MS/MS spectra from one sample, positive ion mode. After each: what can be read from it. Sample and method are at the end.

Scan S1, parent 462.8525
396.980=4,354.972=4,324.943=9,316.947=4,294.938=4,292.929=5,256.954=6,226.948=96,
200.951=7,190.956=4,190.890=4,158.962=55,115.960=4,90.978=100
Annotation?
Likely inorganic or metal-containing ion. Observed at 613 s.

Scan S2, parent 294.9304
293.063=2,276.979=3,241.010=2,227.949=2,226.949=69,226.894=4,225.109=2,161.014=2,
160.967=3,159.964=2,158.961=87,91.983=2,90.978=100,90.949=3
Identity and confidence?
Likely inorganic or metal-containing ion. Observed at 614 s.

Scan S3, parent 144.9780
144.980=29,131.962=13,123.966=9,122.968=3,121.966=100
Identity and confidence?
Likely inorganic or metal-containing ion. Observed at 613 s.

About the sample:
Sample origin: Homo sapiens
Instrument: impact
Extract: ethanol-water (9:1)
Material: feces
Clinical group: healthy
Method: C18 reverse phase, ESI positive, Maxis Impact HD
Time: day 0
Dataset: Malawi Legume Study
Accession: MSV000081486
